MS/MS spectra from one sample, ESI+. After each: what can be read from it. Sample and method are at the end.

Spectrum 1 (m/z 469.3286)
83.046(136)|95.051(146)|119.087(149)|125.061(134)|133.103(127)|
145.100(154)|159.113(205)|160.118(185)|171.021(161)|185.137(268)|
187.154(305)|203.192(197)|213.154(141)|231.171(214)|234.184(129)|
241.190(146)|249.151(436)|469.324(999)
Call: Not annotated. Retention 4.5 min.

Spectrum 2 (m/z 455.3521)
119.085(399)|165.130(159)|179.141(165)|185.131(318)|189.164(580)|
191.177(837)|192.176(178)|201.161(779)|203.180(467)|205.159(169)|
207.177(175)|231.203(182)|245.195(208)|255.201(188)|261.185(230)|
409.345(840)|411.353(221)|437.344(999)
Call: Composition C30H47O3+; not identified further. Retention 5.7 min.

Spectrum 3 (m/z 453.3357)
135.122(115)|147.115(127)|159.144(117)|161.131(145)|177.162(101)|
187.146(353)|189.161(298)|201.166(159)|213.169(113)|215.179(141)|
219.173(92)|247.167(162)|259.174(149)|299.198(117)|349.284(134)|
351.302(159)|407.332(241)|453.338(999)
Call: Composition C30H45O3+; not identified further. Retention 5.4 min.

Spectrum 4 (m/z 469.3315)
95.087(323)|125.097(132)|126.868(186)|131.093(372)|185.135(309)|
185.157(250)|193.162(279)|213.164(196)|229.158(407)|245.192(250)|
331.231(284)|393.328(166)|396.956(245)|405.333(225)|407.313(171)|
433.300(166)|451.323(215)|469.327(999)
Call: Ion formula probably C30H45O4+. Retention 4.5 min.

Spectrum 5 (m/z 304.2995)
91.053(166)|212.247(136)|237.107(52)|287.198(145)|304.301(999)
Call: Ion formula probably C21H38N+. Retention 5.6 min.

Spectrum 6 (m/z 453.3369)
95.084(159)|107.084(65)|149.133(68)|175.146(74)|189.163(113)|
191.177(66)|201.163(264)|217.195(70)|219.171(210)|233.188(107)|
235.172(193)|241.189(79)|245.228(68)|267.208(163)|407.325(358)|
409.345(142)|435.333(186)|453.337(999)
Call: Ion formula probably C30H45O3+. Retention 5.2 min.

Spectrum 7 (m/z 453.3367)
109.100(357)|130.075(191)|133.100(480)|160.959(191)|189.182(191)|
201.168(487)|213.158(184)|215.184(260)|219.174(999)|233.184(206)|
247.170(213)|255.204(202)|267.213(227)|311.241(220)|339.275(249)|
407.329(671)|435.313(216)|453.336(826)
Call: Composition C30H45O3+; not identified further. Some main peaks are unassigned, so the spectrum may be mixed. Retention 4.9 min.

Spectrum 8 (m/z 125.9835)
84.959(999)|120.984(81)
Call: Likely calcium adduct ion: CaC3H4NO2+. (p = 0.89). Retention 1.1 min.

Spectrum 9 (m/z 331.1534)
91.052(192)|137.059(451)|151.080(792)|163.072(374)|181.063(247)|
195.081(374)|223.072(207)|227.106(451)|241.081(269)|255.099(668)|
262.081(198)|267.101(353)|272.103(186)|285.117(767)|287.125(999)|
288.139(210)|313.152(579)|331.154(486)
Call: Composition C19H23O5+; not identified further. Some main peaks are unassigned, so the spectrum may be mixed. Retention 2.7 min.

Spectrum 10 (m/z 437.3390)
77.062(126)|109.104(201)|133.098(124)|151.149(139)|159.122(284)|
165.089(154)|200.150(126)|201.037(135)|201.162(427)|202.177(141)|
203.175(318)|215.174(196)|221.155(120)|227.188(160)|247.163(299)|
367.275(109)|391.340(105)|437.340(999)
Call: Composition C30H45O2+; not identified further. A better scan would help confirm this. Some main peaks are unassigned, so the spectrum may be mixed. Retention 5.7 min.

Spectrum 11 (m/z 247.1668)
100.987(80)|124.087(999) C6H10N3+|133.140(124)|165.109(60)|201.167(125)|
247.169(385)
Call: Ion formula probably C12H19N6+. A better scan would help confirm this. (p = 0.73). Retention 5.6 min.

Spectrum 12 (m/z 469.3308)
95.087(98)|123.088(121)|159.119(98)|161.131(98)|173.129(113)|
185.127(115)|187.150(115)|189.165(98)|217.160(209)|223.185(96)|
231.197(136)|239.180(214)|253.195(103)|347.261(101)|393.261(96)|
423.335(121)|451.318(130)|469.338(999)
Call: Precursor loses H2O to 451.318. Low-mass fragments fit 95.087 C7H11+. Retention 4.6 min.

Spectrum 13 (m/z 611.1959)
85.028(50) C4H5O2+|115.105(58)|129.052(51)|147.066(155) C6H11O4+|153.016(104)|
177.056(52)|282.077(66)|303.084(999) C16H15O6+|304.092(99)|345.098(172) C18H17O7+|
369.087(54) C9H21O15+|395.108(40)|413.123(220) C22H21O8+|431.142(43)|449.148(127)|
465.132(121)
Call: [M+H]+ of C28H34O15; probably Hesperidin, COc1ccc(C2CC(=O)c3c(O)cc(OC4OC(COC5OC(C)C(O)C(O)C5O)C(O)C(O)C4O)cc3O2)cc1O or a near isomer. Class: Flavonoids. (p = 0.89). Retention 3.0 min.
Structure candidates for C28H34O15 [M+H]+, most likely first: Hesperidin, COc1ccc(C2CC(=O)c3c(O)cc(OC4OC(COC5OC(C)C(O)C(O)C5O)C(O)C(O)C4O)cc3O2)cc1O, p=0.27 | Neohesperidin, COc1ccc(C2CC(=O)c3c(O)cc(OC4OC(CO)C(O)C(O)C4OC4OC(C)C(O)C(O)C4O)cc3O2)cc1O, p=0.05 | Clematin, COc1cc(C2CC(=O)c3c(O)cc(OC4OC(COC5OC(C)C(O)C(O)C5O)C(O)C(O)C4O)cc3O2)ccc1O, p=0.05 | other, p=0.63

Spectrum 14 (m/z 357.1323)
137.058(89) C8H9O2+|161.061(97)|165.055(103) C9H9O3+|177.056(99)|235.068(73)|
247.075(166) C17H11O2+|261.089(122) C18H13O2+ loss of C2H8O4|264.077(98)|274.064(86)|277.085(158) C18H13O3+ loss of C2H8O3|
279.103(107) C18H15O3+ loss of C2H6O3|289.083(300) C19H13O3+ loss of CH8O3|307.096(589) C19H15O4+ loss of CH6O2|309.112(139) C19H17O4+ loss of CH4O2|321.112(559) C20H17O4+ loss of 2 H2O|
327.120(273) C19H19O5+ loss of CH2O|339.123(999) C20H19O5+ loss of H2O|357.136(285) C20H21O6+ (precursor)
Call: Ion C20H21O6+, likely [M+H]+ of C20H20O6; structure open. (p = 0.82). Retention 3.7 min.
Structure candidates for C20H20O6 [M+H]+, most likely first: Balanophonin, COc1cc(C2Oc3c(OC)cc(C=CC=O)cc3C2CO)ccc1O, p=0.25 | COc1cc2c(cc1O)-c1c(OC)cc(C=CC=O)cc1C(CO)C2O, p=0.07 | COc1cc(C2Oc3c(OC)ccc(C=CC=O)c3C2CO)ccc1O, p=0.03 | other, p=0.65

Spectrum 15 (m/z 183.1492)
72.081(542) C4H10N+|97.968(127)|113.964(82)|124.047(44)|141.955(71)|
148.046(59)|156.139(999) C9H18NO+ loss of HCN|159.970(95)|183.149(978) C10H19N2O+ (precursor)
Call: Ion C10H19N2O+, likely [M+H]+ of C10H18N2O; structure open. A better scan would help confirm this. (p = 0.92). Retention 3.1 min.
Structure candidates, most likely first: N-(1-cyano-2-methylpropyl)-3-methylbutanamide, CC(C)CC(=O)NC(C#N)C(C)C as [M+H]+, p=0.07 | Valrocemide, CCCC(CCC)C(=O)NCC(N)=O as [M+H-H2O]+, p=0.04 | N-(1-cyano-2-methylpropyl)-2,2-dimethylpropanamide, CC(C)C(C#N)NC(=O)C(C)(C)C as [M+H]+, p=0.03 | other, p=0.86

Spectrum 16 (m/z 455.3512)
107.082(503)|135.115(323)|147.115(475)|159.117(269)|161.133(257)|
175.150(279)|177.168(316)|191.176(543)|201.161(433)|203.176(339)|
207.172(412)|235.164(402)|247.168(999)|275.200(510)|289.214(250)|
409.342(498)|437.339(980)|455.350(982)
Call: Composition C30H47O3+; not identified further. Retention 5.7 min.

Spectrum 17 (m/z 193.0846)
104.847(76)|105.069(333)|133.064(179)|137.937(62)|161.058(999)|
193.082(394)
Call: Composition C11H13O3+; not identified further. A better scan would help confirm this. Some main peaks are unassigned, so the spectrum may be mixed. Retention 1.9 min.

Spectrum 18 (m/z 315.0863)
117.027(81)|135.039(63)|145.026(139)|149.059(64) C9H9O2+|161.059(139) C10H9O2+|
163.040(999) C9H7O3+|188.859(49)|205.054(99)|237.972(93)|315.088(114) C17H15O6+ (precursor)
Call: Ion C17H15O6+, likely [M+H]+ of C17H14O6; structure open. A better scan would help confirm this. (p = 0.76). Retention 3.9 min.
Structure candidates for C17H14O6 [M+H]+, most likely first: 3,4-Dihydroxycinnamoyl-(Z)-2-(3,4-dihydroxyphenyl)ethenol, O=C(C=Cc1ccc(O)c(O)c1)OC=Cc1ccc(O)c(O)c1, p=0.25 | O=C(C=Cc1ccc(O)c(O)c1)Cc1ccc(O)cc1C(=O)O, p=0.05 | O=C(C=Cc1ccc(O)c(O)c1)OC=Cc1cc(O)cc(O)c1, p=0.03 | other, p=0.67

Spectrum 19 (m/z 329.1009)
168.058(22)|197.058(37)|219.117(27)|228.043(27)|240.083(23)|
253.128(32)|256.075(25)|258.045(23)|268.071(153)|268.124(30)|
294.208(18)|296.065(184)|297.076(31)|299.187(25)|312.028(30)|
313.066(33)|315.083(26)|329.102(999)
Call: Ion formula probably C18H17O6+. Retention 5.2 min.

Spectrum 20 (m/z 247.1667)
124.086(999) C6H10N3+|133.103(78)|148.087(114) C8H10N3+ loss of C4H9N3|165.114(221) C8H13N4+ loss of C4H6N2|171.081(54)|
247.170(67)
Call: Ion formula probably C12H19N6+. (p = 0.74). Retention 5.4 min.

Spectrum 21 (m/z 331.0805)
95.052(156)|123.043(263) C7H7O2+|125.086(66)|163.036(328)|164.005(55)|
175.072(131)|191.032(162)|313.070(999) C17H13O6+ loss of H2O
Call: Composition C17H15O7+; not identified further. A better scan would help confirm this. (p = 0.96). Retention 3.1 min.

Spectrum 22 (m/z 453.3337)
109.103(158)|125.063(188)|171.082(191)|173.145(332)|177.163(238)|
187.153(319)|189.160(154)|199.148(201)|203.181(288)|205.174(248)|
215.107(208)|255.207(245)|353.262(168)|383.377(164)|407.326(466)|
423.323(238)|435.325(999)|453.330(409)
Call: Ion formula probably C30H45O3+. Retention 5.1 min.

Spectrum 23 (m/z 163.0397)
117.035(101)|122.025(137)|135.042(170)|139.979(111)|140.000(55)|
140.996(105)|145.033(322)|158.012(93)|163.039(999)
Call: Composition C9H7O3+; not identified further. Retention 1.8 min.

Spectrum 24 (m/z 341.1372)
137.060(999) C8H9O2+|161.059(262) C10H9O2+|162.064(102)|168.050(141)|175.074(635) C11H11O2+|
187.077(562)|195.048(75)|202.074(83)|217.079(85)|231.080(148) C17H11O+|
251.103(310)|279.100(520) C18H15O3+ loss of C2H6O2|280.104(138)|291.096(234)|295.125(99)|
311.124(674)|323.132(316)|326.282(85)
Call: Composition C20H21O5+; not identified further. A better scan would help confirm this. (p = 0.97). Retention 3.3 min.

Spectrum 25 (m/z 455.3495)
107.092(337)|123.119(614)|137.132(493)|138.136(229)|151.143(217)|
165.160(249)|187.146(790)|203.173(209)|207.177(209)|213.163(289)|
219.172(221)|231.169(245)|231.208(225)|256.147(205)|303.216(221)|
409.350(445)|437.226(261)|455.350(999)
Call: Ion formula probably C30H47O3+. Retention 5.6 min.

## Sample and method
Organism or sample type: Rosmarinus officinalis
Instrument: Maxis II qTOF
Material: stem
Setting: plant zone 5
Method: Maxis II qTOF
Study: Rosmarinus officinalis - Rosemary plant - 3D molecular cartography
